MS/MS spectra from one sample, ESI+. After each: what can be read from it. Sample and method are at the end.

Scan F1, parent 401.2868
69.070/122,81.070/139 = C6H9+,95.086/186 = C7H11+,107.086/121,115.037/3408 = C3H8NaO3+,309.241/142 = C17H34NaO3+ (C3H8O3 lost),359.161/142,383.335/540,401.288/10000 = C20H42NaO6+ (precursor)
Result: Likely formula C20H42O6 ([M+Na]+, ion C20H42NaO6+). tR 362 s.

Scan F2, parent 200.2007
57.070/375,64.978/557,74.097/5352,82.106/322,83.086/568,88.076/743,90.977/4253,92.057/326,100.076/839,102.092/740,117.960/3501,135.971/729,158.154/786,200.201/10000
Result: Likely formula C12H25NO ([M+H]+, ion C12H26NO+). tR 358 s.

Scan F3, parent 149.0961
76.883/286,84.027/286,91.054/382 = C7H7+ (C3H6O lost),93.070/1259 = C7H9+ (C3H4O lost),105.034/632 = C7H5O+ (C3H8 lost),105.070/698 = C8H9+ (C2H4O lost),121.029/688,121.102/2168 = C9H13+ (CO lost),149.096/10000 = C10H13O+ (precursor)
Result: Likely formula C10H12O ([M+H]+, ion C10H13O+). tR 371 s.
Possible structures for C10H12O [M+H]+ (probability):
  Mesitaldehyde, Cc1cc(C)c(C=O)c(C)c1, p=0.09
  Cuminaldehyde, CC(C)c1ccc(C=O)cc1, p=0.03
  2,4,5-trimethylbenzaldehyde, Cc1cc(C)c(C=O)cc1C, p=0.03
  something else, p=0.85

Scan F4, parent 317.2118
123.117/772 = C9H15+ (C11H14O3 lost),149.096/815 = C10H13O+ (C10H16O2 lost),163.112/288 = C11H15O+ (C9H14O2 lost),175.112/857 = C12H15O+ (C8H14O2 lost),187.112/1898 = C13H15O+ (C7H14O2 lost),188.115/2793,189.117/351,211.148/467 = C16H19+ (C4H10O3 lost),215.144/1677 = C15H19O+ (C5H10O2 lost),243.211/442 = C18H27+ (C2H2O3 lost),253.195/1202 = C19H25+ (CH2O2 + H2O lost),271.206/3145 = C19H27O+ (CH2O2 lost),272.209/443,317.211/10000 = C20H29O3+ (precursor)
Result: Likely formula C20H28O3 ([M+H]+, ion C20H29O3+). tR 366 s.

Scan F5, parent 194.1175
58.066/1912 = C3H8N+ (C8H8O2 lost),71.952/1670,111.968/480,112.967/388,112.978/780,130.989/801,135.044/5205 = C8H7O2+ (C3H9N lost),194.118/10000 = C11H16NO2+ (precursor)
Result: Likely formula C11H16NO2 ([M]+, ion C11H16NO2+). tR 372 s.
Possible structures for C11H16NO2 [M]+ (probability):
  (4-carboxyphenyl)methyl-trimethylazanium, C[N+](C)(C)Cc1ccc(C(=O)O)cc1, p=0.48
  (3-carboxyphenyl)methyl-trimethylazanium, C[N+](C)(C)Cc1cccc(C(=O)O)c1, p=0.03
  something else, p=0.49

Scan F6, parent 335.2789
57.070/1990 = C4H9+,71.086/2720 = C5H11+,73.065/424 = C4H9O+,83.086/363,85.101/2534 = C6H13+,89.060/10000,107.070/586 = C4H11O3+,133.086/2893,151.097/329,177.113/481,195.123/1141 = C8H19O5+ (C10H20 lost),335.281/435 = C18H39O5+ (precursor)
Result: [M+H]+ of C18H38O5; a weak lead is 2-[2-[2-(2-decoxyethoxy)ethoxy]ethoxy]ethanol, CCCCCCCCCCOCCOCCOCCOCCO or something close to it. Class: Organooxygen compounds. tR 379 s.
Possible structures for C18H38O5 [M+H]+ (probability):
  2-[2-[2-(2-decoxyethoxy)ethoxy]ethoxy]ethanol, CCCCCCCCCCOCCOCCOCCOCCO, p=0.70
  something else, p=0.30

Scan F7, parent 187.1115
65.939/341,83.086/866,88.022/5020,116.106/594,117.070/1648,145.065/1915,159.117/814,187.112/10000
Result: Composition C13H15O+; not identified further. tR 363 s.

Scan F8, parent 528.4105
57.070/2126 = C4H9+,71.086/2383 = C5H11+,73.065/743 = C4H9O+,85.102/2373 = C6H13+,87.044/542 = C4H7O2+,89.060/10000 = C4H9O2+,117.091/409 = C6H13O2+,133.086/5166 = C6H13O3+,177.112/878 = C8H17O4+,190.007/388,263.059/367
Result: [M+NH4]+ of C26H54O9; probably CCCCCCCCCCOCCOCCOCCOCCOCCOCCOCCOCCO or a near isomer. tR 379 s.
Possible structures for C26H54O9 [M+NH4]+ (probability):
  CCCCCCCCCCOCCOCCOCCOCCOCCOCCOCCOCCO, p=0.71
  something else, p=0.29

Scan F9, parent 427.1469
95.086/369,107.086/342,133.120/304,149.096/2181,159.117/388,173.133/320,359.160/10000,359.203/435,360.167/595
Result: Ranked ion formulas (unconfirmed): C20H24N2NaO7+ (82% of fragment height). Low-mass fragments fit 149.096 C10H13O+. tR 365 s.

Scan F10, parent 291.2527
57.071/2861 = C4H9+,71.086/2695 = C5H11+,85.101/2910 = C6H13+,89.060/10000,107.070/665 = C4H11O3+ (C12H24O lost),133.086/1696,151.097/1982 = C6H15O4+ (C10H20 lost)
Result: [M+H]+ of C16H34O4; a weak lead is 2-[2-(2-decoxyethoxy)ethoxy]ethanol, CCCCCCCCCCOCCOCCOCCO or something close to it. Class: Organooxygen compounds. tR 379 s.
Possible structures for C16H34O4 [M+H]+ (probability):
  2-[2-(2-decoxyethoxy)ethoxy]ethanol, CCCCCCCCCCOCCOCCOCCO, p=0.54
  2-[2-(2-decan-2-yloxyethoxy)ethoxy]ethanol, CCCCCCCCC(C)OCCOCCOCCO, p=0.04
  something else, p=0.42

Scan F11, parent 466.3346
64.978/974,75.027/10000 = C3H7S+,92.053/3579 = C3H10NS+,109.101/580 = C8H13+,135.117/981 = C10H15+,174.095/693 = C8H16NOS+,194.935/632,215.180/2098 = C16H23+,262.923/2107,321.258/804 = C24H33+ (C3H15NO3S lost),339.267/820,430.314/5586 = C27H44NOS+ (2 H2O lost),431.316/1066,448.325/1024 = C27H46NO2S+ (H2O lost)
Result: [M+H]+ of C27H47NO3S; a weak lead is CSCCNC(=O)CCC(C)C1CCC2C3CCC4CC(O)CCC4(C)C3CC(O)C12C or something close to it. tR 357 s.
Possible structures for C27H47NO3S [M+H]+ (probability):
  CSCCNC(=O)CCC(C)C1CCC2C3CCC4CC(O)CCC4(C)C3CC(O)C12C, p=0.29
  CSCCNC(=O)CCC(C)C1CCC2C3C(O)CC4CC(O)CCC4(C)C3CCC12C, p=0.19
  something else, p=0.52

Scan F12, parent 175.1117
88.022/321,105.070/470 = C8H9+ (C4H6O lost),107.049/318 = C7H7O+ (C5H8 lost),109.894/255,135.045/444,160.089/580 = C11H12O+•,175.112/10000 = C12H15O+ (precursor)
Result: Likely formula C12H14O ([M+H]+, ion C12H15O+). tR 367 s.
Possible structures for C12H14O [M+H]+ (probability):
  3-ethenyl-1,3-dimethylbicyclo[2.2.2]octa-5,7-dien-2-one, C=CC1(C)C(=O)C2(C)C=CC1C=C2, p=0.34
  2,4,5,6-tetramethyl-1-benzofuran, Cc1cc2c(C)c(C)c(C)cc2o1, p=0.05
  CC1=C2CCC=CC2(C)C=CC1=O (in silico), p=0.05
  something else, p=0.56

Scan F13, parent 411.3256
69.070/1960 = C5H9+,81.070/403 = C6H9+,83.086/388 = C6H11+,84.970/309,88.889/356,95.085/600 = C7H11+,109.101/536 = C8H13+,111.117/710 = C8H15+,119.917/399,121.102/444 = C9H13+,151.077/446,251.216/384,345.057/397,411.326/10000 = C28H43O2+ (precursor)
Result: Ion formula probably C28H43O2+. tR 354 s.
Possible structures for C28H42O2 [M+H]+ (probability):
  CC(C)CCCC(C)C1CCC2C3C=CC4=CC(=O)C5OC5(C)C4(C)C3CCC12C, p=0.11
  3beta-hydroxyergosta-8,14,24(28)-trien-7-one, C=C(CCC(C)C1CC=C2C3=C(CCC21C)C1(C)CCC(O)CC1CC3=O)C(C)C, p=0.04
  something else, p=0.85

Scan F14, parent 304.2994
58.066/1702 = C3H8N+,90.977/1101,91.054/5830 = C7H7+,124.884/286,140.177/253,173.936/309,174.184/317,212.238/2930 = C14H30N+ (C7H8 lost),304.300/10000 = C21H38N+ (precursor)
Result: [M]+ of C21H38N; probably Benzododecinium, CCCCCCCCCCCC[N+](C)(C)Cc1ccccc1 or a near isomer. tR 372 s.
Possible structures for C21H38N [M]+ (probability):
  Benzododecinium, CCCCCCCCCCCC[N+](C)(C)Cc1ccccc1, p=0.81
  something else, p=0.19

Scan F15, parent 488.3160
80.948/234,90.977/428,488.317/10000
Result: Composition C27H47NNaO3S+; not identified further. Another ion of the same compound would help confirm this. tR 357 s.

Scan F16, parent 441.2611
69.070/564 = C5H9+,81.070/952 = C6H9+,97.101/1089 = C7H13+,98.984/5039 = H4O4P+,109.102/854 = C8H13+,118.077/559,133.102/586 = C10H13+,149.097/4497 = C10H13O+,155.011/10000 = C3H8O5P+,159.117/577 = C12H15+,164.028/641,173.022/995,229.047/667 = C6H14O7P+,324.682/674
Result: A weak lead: LPG O-14:1, C20H41O8P, [M+H]+. tR 358 s.

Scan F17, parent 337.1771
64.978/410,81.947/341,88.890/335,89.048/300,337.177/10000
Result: Ion formula probably C18H21N6O+. A better scan would help confirm this. tR 363 s.

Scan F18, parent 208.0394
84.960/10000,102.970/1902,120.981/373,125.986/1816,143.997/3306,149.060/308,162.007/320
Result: Likely calcium adduct ion: CaC7H10N3O2+. tR 368 s.

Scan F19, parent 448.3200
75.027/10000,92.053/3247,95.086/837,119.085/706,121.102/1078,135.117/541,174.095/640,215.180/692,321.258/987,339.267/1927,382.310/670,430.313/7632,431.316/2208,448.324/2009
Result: Low-mass fragments fit 135.117 C10H15+, 121.102 C9H13+, 119.085 C9H11+, 95.086 C7H11+. tR 356 s.

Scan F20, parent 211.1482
71.086/471 = C5H11+ (C11H8 lost),88.953/957,91.913/554,95.086/532 = C7H11+ (C9H8 lost),99.044/2134,128.951/1891,146.961/1399,155.086/10000 = C12H11+ (C4H8 lost),211.149/2827 = C16H19+ (precursor)
Result: Composition C16H19+; not identified further. A better scan would help confirm this. tR 354 s.

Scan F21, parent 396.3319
57.070/2314 = C4H9+,71.086/2422 = C5H11+,83.086/519 = C6H11+,85.101/2798 = C6H13+,89.060/10000 = C4H9O2+,133.086/4927 = C6H13O3+,141.164/546 = C10H21+,177.112/941 = C8H17O4+,229.217/583,239.149/1144 = C10H23O6+ (C10H23N lost),379.305/2063 = C20H43O6+ (NH3 lost)
Result: [M+NH4]+ of C20H42O6; a weak lead is 2-[2-[2-[2-(2-decoxyethoxy)ethoxy]ethoxy]ethoxy]ethanol, CCCCCCCCCCOCCOCCOCCOCCOCCO or something close to it. tR 378 s.
Possible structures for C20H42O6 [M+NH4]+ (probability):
  2-[2-[2-[2-(2-decoxyethoxy)ethoxy]ethoxy]ethoxy]ethanol, CCCCCCCCCCOCCOCCOCCOCCOCCO, p=0.53
  CCCCC(C)CCCCOCCOCCOCCOCCOCCO, p=0.06
  CCCCCCC(C)CCOCCOCCOCCOCCOCCO, p=0.05
  CC(C)CCCCCCCOCCOCCOCCOCCOCCO, p=0.04
  CCCCCC(C)CCCOCCOCCOCCOCCOCCO, p=0.04
  something else, p=0.28

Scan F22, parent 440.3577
57.070/2269 = C4H9+,71.086/2456 = C5H11+,73.065/534 = C4H9O+,85.101/2690 = C6H13+,89.060/10000 = C4H9O2+,133.086/4612 = C6H13O3+,177.112/1130 = C8H17O4+,185.192/315,229.217/606 = C14H29O2+,273.243/320,283.174/699 = C12H27O7+ (C10H23N lost),423.331/1571 = C22H47O7+ (NH3 lost)
Result: [M+NH4]+ of C22H46O7; a weak lead is CCCCCCCCCCOCCOCCOCCOCCOCCOCCO or something close to it. tR 377 s.
Possible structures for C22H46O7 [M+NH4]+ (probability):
  CCCCCCCCCCOCCOCCOCCOCCOCCOCCO, p=0.64
  CC(C)CCCCCCCOCCOCCOCCOCCOCCOCCO, p=0.06
  something else, p=0.30

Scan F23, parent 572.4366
57.070/1774 = C4H9+,71.086/2408 = C5H11+,73.065/717 = C4H9O+,85.101/2239 = C6H13+,89.060/10000 = C4H9O2+,117.091/613 = C6H13O2+,133.086/4968 = C6H13O3+,177.112/1219 = C8H17O4+,185.190/341,229.215/587,273.243/353
Result: [M+NH4]+ of C28H58O10; a weak lead is CCCCCCCCCCOCCOCCOCCOCCOCCOCCOCCOCCOCCO or something close to it. Class: Organooxygen compounds. tR 377 s.
Possible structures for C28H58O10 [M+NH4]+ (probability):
  CCCCCCCCCCOCCOCCOCCOCCOCCOCCOCCOCCOCCO, p=0.54
  CC(C)CCCCCCCOCCOCCOCCOCCOCCOCCOCCOCCOCCO, p=0.04
  something else, p=0.42

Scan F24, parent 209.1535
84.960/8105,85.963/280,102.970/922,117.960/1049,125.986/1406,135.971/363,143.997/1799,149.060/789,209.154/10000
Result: Composition C13H21O2+; not identified further. A better scan would help confirm this. Some main peaks are unassigned, so the spectrum may be mixed. tR 375 s.

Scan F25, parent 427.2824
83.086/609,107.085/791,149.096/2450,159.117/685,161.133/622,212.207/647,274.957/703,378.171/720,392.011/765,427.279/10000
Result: Low-mass fragments fit 161.133 C12H17+, 159.117 C12H15+, 107.085 C8H11+, 83.086 C6H11+. tR 370 s.

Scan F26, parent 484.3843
57.070/1581 = C4H9+,71.086/2344 = C5H11+,73.065/594 = C4H9O+,83.085/391,85.101/2524 = C6H13+,89.060/10000 = C4H9O2+,99.117/367,117.091/623 = C6H13O2+,133.086/4414 = C6H13O3+,177.113/1174 = C8H17O4+,185.190/383,229.217/590 = C14H29O2+,327.201/555 = C14H31O8+ (C10H23N lost),467.359/797 = C24H51O8+ (NH3 lost)
Result: [M+NH4]+ of C24H50O8; a weak lead is CCCCCCCCCCOCCOCCOCCOCCOCCOCCOCCO or something close to it. Class: Organooxygen compounds. tR 378 s.
Possible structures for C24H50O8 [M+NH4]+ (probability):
  CCCCCCCCCCOCCOCCOCCOCCOCCOCCOCCO, p=0.68
  something else, p=0.32

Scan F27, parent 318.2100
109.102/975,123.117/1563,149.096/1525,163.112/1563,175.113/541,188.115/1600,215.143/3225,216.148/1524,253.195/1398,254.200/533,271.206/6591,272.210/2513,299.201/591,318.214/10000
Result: Low-mass fragments fit 123.117 C9H15+, 109.102 C8H13+. tR 366 s.

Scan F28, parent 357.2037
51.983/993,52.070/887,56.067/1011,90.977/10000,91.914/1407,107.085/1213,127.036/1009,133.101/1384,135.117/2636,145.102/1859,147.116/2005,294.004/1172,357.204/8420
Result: Ion formula probably C20H30NaO4+. tR 378 s.

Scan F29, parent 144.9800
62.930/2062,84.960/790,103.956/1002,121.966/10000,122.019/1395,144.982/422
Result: Likely inorganic or metal-containing ion. tR 360 s.

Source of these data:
Species: Rattus norvegicus
MS platform: Q Exactive
Preparation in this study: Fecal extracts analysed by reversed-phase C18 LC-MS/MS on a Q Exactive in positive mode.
Setting: chronic disruption of rhythms
Treatment: prebiotic diet
Material: feces
Study: ONR Primary - Rat - fecal
